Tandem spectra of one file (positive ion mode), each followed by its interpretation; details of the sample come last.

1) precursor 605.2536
89.0578:2 133.0854:2 463.2492:1 481.2599:4 499.1903:3 507.2761:6[C22H44NaO11+ loss of H3PO4] 508.2805:1 525.2864:100[C22H46NaO12+ loss of HPO3] 526.2897:23 543.2161:1 587.2422:37[C22H45NaO14P+ loss of H2O] 588.2463:8 605.2526:97[C22H47NaO15P+ (precursor)]
Identity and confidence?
C22H47NaO15P+; most likely C22H47O15P as [M+Na]+. No structure assigned. RT 3.3 min.
Structure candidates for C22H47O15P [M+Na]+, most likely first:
- O=P(O)(O)OCCOCCOCCOCCOCCOCCOCCOCCOCCOCCOCCO (in silico) (0.15)
- other (0.85)

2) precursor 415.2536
79.0208:3 87.0436:6[C4H7O2+] 89.0592:100[C4H9O2+] 90.0624:4 107.0698:8[C4H11O3+] 113.0591:5[C6H9O2+] 130.0858:4 131.0698:2 133.0854:80 134.0887:5 149.1168:2 151.0959:1 154.9291:2 177.1115:12 181.0256:4 183.0226:6 190.9058:9 192.9027:52 193.9061:3 206.9182:4 213.1589:2 214.1432:4 227.1747:2 228.1588:6 234.9133:2 334.9480:2 336.9445:13 337.9478:2
Identity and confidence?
Tentatively Nonaethylene glycol, OCCOCCOCCOCCOCCOCCOCCOCCOCCO (C18H38O10, [M+H]+). RT 5.7 min.
Structure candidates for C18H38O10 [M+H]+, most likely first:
- Nonaethylene glycol, OCCOCCOCCOCCOCCOCCOCCOCCOCCO (0.53)
- other (0.47)

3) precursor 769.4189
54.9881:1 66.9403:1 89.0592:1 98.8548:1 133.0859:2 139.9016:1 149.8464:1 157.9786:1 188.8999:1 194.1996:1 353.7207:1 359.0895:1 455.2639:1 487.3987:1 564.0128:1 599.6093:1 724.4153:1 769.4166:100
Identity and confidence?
Best ion formula, uncertain: C34H66NaO17+. This ion alone may not settle the call. RT 5.9 min.

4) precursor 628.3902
89.0591:10[C4H9O2+] 99.0432:4[C5H7O2+] 121.0651:2 123.0806:2 133.0853:11 177.1121:3 177.1271:2 187.1111:3 197.1171:1 205.1214:7[C13H17O2+] 223.1320:5[C13H19O3+] 241.1424:10[C13H21O4+] 249.1483:2 267.1577:10[C15H23O4+] 285.1683:100[C15H25O5+] 329.1958:2
Annotation?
Best ion formula, uncertain: C29H58NO13+. This ion alone may not settle the call. RT 6.1 min.

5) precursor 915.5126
481.2554:1[C29H37O6+] 864.5729:1 915.5089:100[C41H80NaO20+ (precursor)]
Identity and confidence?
C41H80NaO20+; most likely C41H80O20 as [M+Na]+. No structure assigned. This ion alone may not settle the call. RT 6.5 min.

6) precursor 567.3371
87.0434:19[C4H7O2+] 89.0593:100[C4H9O2+] 90.0626:15 121.0745:24 122.0777:9 125.0950:10[C8H13O+] 133.0855:76 141.9073:9 161.0962:9[C11H13O+] 177.1120:15 179.8350:9 199.1333:10 212.9772:9 215.1273:93[C11H19O4+] 216.1303:26 241.1431:36[C13H21O4+] 259.1546:41 260.1567:18 283.1515:18 284.1561:14 289.1722:10 303.1779:33[C15H27O6+] 304.1824:17 334.9417:9 347.2032:14 349.1818:10 439.3281:9 532.4203:9
What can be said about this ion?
Best ion formula, uncertain: C27H51O12+. RT 6.8 min.
Structure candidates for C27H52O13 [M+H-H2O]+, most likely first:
- C#CCOCCOCCOCCOCCOCCOCCOCCOCCOCCOCCOCCOCCO (0.30)
- other (0.70)

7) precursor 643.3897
53.9541:5 62.0440:5 68.9702:6 73.9026:5 89.0592:14[C4H9O2+] 93.1317:6 98.8662:6 107.9146:5 133.0858:10 140.0919:6 215.1284:6 229.1426:100[C12H21O4+] 229.1790:11[C13H25O3+] 284.1015:9 319.8542:6 500.2270:5 515.2766:6 521.5900:6 588.5146:6 610.0947:6
What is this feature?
Best ion formula, uncertain: C30H59O14+. This ion alone may not settle the call. RT 7.3 min.

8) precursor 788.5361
89.0591:33[C4H9O2+] 95.0846:3 107.0696:3 109.1005:5[C8H13+] 133.0852:39 141.1230:3 143.1057:10[C8H15O2+] 161.1320:3 163.1095:4 177.1107:7 181.1214:3 199.1322:96[C11H19O3+] 213.1479:5[C12H21O3+] 215.1261:12[C11H19O4+] 223.1680:6[C14H23O2+] 225.1474:4[C13H21O3+] 227.1625:4 235.1321:3 239.1632:100[C14H23O3+] 259.1522:6[C13H23O5+] 259.2054:5 277.2146:8[C18H29O2+] 309.0604:3 321.2409:70[C20H33O3+] 339.2516:22[C20H35O4+] 532.2915:5 605.4961:4[C34H69O8+] 660.3857:5
Best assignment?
Best ion formula, uncertain: C38H78NO15+. This spectrum alone may not be enough to confirm it. RT 7.3 min.
Structure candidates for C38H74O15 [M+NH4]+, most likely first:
- CCCCCCCCCCCC(=O)OCCOCCOCCOCCOCCOCCOCCOCCOCCOCCOCCOCCOC(C)=O (0.30)
- other (0.70)

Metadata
Source given for the study: environmental samples
Instrument: LTQ Orbitrap Elite
Study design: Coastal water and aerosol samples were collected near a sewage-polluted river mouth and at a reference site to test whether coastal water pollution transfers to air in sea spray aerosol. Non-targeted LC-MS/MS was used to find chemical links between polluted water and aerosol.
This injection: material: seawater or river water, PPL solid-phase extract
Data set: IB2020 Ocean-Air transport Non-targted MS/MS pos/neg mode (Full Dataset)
